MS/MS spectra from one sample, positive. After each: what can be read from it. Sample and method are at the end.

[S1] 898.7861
577.519:999[C37H69O4+] 625.512:674 599.497:344 313.275:306[C22H35N+•] 551.495:278 203.179:274[C15H23+] 287.236:259[C20H31O+] 95.085:245[C7H11+] 379.952:227 700.818:199
Annotation: Ion formula C57H104NO6+; adduct and structure open. Class: Glycerolipids. This scan alone may not settle the call. Confidence 0.98.

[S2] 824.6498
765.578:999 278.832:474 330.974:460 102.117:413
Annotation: Best ion formula, uncertain: C46H92NNaO7P+.

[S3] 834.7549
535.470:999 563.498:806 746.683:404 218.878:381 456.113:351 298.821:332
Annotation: Best ion formula, uncertain: C52H100NO6+.

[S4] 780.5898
361.271:999[C23H37O3+] 420.320:332[C22H47NO4P+] 575.487:277 95.085:247[C7H11+] 76.062:235 101.920:214
Annotation: C45H83NO7P+; most likely C45H82NO7P as [M+H]+. No structure assigned. Class: Glycerophospholipids. Confidence 0.72.

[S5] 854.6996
184.073:999[C5H15NO4P+] 580.094:24 577.136:23
Annotation: C50H97NO7P+; most likely C50H96NO7P as [M+H]+. No structure assigned. Class: Glycerophospholipids. Confidence 0.81.

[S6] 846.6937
184.073:999[C5H15NO4P+] 846.693:77[C48H97NO8P+ precursor]
Annotation: C48H97NO8P+; most likely C48H96NO8P as [M+H]+. No structure assigned. Class: Glycerophospholipids. Confidence 0.93.

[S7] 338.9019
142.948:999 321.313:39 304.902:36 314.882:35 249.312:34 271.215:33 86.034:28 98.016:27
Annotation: Reads as inorganic or metal-containing ion. Confidence 0.65.

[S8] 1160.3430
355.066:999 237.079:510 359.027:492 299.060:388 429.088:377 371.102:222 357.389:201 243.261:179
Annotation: Reads as siloxane background ion. Confidence 0.95.

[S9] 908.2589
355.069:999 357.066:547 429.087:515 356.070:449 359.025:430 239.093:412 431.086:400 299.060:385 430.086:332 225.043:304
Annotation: Reads as siloxane background ion. Confidence 0.95.

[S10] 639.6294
313.272:999[C19H37O3+] 621.622:346 57.070:306[C4H9+] 239.286:201 271.084:187 599.199:187 71.085:175[C5H11+] 56.059:157 330.159:151 57.034:148[C3H5O+]
Annotation: Best ion formula, uncertain: C41H83O4+. Confidence 0.72.

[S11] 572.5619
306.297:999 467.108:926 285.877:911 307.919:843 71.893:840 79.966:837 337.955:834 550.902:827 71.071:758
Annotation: Reads as inorganic or metal-containing ion. Confidence 0.65.

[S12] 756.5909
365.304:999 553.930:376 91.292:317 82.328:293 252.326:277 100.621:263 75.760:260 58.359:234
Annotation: Ion formula C43H83NO7P+; adduct and structure open. This scan alone may not settle the call. Some main peaks are unassigned, so the spectrum may be mixed.

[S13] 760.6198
184.073:999[C5H15NO4P+] 619.563:228[C40H75O4+] 91.293:31
Annotation: Lipid PC O-35:1 (C43H86NO7P, [M+H]+); chains and positions are not fixed. Confidence 0.90.

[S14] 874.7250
184.073:999[C5H15NO4P+] 405.650:50 115.948:49 166.833:44
Annotation: C50H101NO8P+; most likely C50H100NO8P as [M+H]+. No structure assigned. Class: Glycerophospholipids. Confidence 0.89.

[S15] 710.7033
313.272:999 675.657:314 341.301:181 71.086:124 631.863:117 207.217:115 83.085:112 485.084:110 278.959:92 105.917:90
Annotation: No formula scored well. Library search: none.

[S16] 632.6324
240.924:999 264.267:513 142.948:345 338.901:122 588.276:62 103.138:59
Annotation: Reads as inorganic or metal-containing ion. Confidence 0.80.

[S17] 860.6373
675.625:999[C44H83O4+] 505.319:234 351.194:190 327.020:184
Annotation: Best ion formula, uncertain: C47H91NO10P+. Class: Glycerophospholipids. Confidence 0.88.

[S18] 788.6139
184.073:999[C5H15NO4P+] 185.076:100
Annotation: Likely the lipid PC 36:1 (C44H86NO8P, [M+H]+). Confidence 0.85.

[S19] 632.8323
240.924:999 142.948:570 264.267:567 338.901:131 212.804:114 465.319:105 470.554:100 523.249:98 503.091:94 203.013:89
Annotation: Likely salt cluster ion: C4H11O20P3Na7+. Confidence 0.56.

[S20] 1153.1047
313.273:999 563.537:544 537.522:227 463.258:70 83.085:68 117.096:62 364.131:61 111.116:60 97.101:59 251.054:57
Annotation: No formula scored well. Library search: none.

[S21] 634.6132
250.252:999[C17H32N+] 264.268:513[C18H34N+] 616.600:338[C41H78NO2+] 504.843:149 194.192:132 228.140:130 238.251:129[C16H32N+] 149.148:122 116.127:107 98.053:106
Annotation: C41H80NO3+; most likely C41H79NO3 as [M+H]+. No structure assigned. Class: Sphingolipids. Confidence 0.93.

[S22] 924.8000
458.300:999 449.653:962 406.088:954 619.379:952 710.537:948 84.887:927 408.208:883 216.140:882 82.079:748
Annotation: Best ion formula, uncertain: C59H106NO6+.

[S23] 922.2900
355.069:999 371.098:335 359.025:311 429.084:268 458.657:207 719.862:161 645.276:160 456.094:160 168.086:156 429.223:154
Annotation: Reads as siloxane background ion. Confidence 0.95.

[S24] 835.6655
776.590:999[C44H84NNaO6P+] 652.598:887 141.028:165[C3H6N2NaO3+] 58.897:128 68.919:126
Annotation: Likely the lipid SM 42:2;O2 (C47H93N2O6P, [M+Na]+). Confidence 0.81.

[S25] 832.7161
184.073:999[C5H15NO4P+] 832.711:76[C48H99NO7P+ precursor]
Annotation: Best ion formula, uncertain: C48H99NO7P+. Class: Glycerophospholipids. Confidence 0.89.

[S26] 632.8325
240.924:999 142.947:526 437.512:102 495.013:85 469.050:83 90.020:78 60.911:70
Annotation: Reads as inorganic or metal-containing ion. Confidence 0.65.

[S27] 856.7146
184.073:999[C5H15NO4P+] 856.713:95[C50H99NO7P+ precursor]
Annotation: C50H99NO7P+; most likely C50H98NO7P as [M+H]+. No structure assigned. Class: Glycerophospholipids. Confidence 0.90.

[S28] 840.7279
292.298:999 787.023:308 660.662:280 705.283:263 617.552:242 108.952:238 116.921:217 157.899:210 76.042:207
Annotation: C50H98NO8+; most likely C50H97NO8 as [M+H]+. No structure assigned. Some main peaks are unassigned, so the spectrum may be mixed.

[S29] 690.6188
369.351:999[C27H45+] 91.293:183 287.652:179 83.885:153 122.591:153 53.245:146
Annotation: Likely the lipid CE 20:4 (C47H76O2, [M+NH4]+). This scan alone may not settle the call. Confidence 0.74.

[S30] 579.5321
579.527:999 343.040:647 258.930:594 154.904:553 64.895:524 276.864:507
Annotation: Reads as inorganic or metal-containing ion. Confidence 0.65.

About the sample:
Source: Homo sapiens
Mass spectrometer: Thermo Q Exactive Orbitrap
Study design: Lipidomics of CWR22res prostate cancer cells comparing empty-vector control with THEM6 overexpression. Part of a study of how THEM6 shapes lipid remodelling, especially ether lipids, in castration-resistant prostate cancer. Each line was run in three biological replicates with three injection sets.
Sample: material: prostate cancer cells; genotype: empty vector control; extract: butanol-methanol 1:1; strain: CWR22res; condition: CWR22res_EV
Title: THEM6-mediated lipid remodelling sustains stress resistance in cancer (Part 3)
